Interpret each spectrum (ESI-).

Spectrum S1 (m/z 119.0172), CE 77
50.9260,13%
76.9701,92% <CHO2S- (loss of C3H6)>
119.0168,100% <C4H7O2S- precursor>
Assignment: Ion formula C4H7O2S-; adduct and structure open. This scan alone may not settle the call. The spectrum may be mixed. RT = 8.4 min.
Candidates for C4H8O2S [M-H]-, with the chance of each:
4-sulfanylbutanoic acid, O=C(O)CCCS (22%)
other (78%)

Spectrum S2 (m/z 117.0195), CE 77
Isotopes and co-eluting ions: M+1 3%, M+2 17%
73.0297,100% <C3H5O2- (loss of CO2)>
99.0092,9% <C4H3O3- (loss of H2O)>
117.0196,30% <C4H5O4- precursor>
Assignment: Likely Succinic acid, O=C(O)CCC(=O)O (C4H6O4, [M-H]-). RT = 8.4 min.
Candidates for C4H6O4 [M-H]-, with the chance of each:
Succinic acid, O=C(O)CCC(=O)O (77%)
other (23%)

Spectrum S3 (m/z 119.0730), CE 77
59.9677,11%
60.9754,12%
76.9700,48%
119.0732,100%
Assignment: Likely inorganic or metal-containing ion. The spectrum may be mixed. RT = 8.4 min

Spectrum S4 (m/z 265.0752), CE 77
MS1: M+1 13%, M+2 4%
58.9177,22%
59.0141,100% <C2H3O2->
63.9986,24%
151.0849,22%
Assignment: Best ion formula, uncertain: C10H17O6S-. This scan alone may not settle the call. RT = 8.4 min

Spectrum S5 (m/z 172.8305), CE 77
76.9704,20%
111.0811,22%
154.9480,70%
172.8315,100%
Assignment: Likely inorganic or metal-containing ion. This scan alone may not settle the call. The spectrum may be mixed. RT = 8.4 min

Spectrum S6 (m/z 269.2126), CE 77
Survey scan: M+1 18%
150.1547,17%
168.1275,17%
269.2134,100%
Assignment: Best ion formula, uncertain: C16H29O3-. This scan alone may not settle the call. RT = 8.5 min

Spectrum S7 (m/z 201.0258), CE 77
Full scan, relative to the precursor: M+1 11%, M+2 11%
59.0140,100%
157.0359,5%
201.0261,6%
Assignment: Candidate ion formulas, none certain: C5H13O4S2-, score 0.18. RT = 8.5 min

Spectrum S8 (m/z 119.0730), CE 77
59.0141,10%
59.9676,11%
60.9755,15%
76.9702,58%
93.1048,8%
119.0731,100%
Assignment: Likely inorganic or metal-containing ion. This scan alone may not settle the call. The spectrum may be mixed. RT = 8.5 min

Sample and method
Species: Escherichia coli
Instrument: Thermo Orbitrap Exploris 240
Material: bacterial cell pellet
Time: 4 h
Strain: clinical isolate
Dose: 4x MIC
Project: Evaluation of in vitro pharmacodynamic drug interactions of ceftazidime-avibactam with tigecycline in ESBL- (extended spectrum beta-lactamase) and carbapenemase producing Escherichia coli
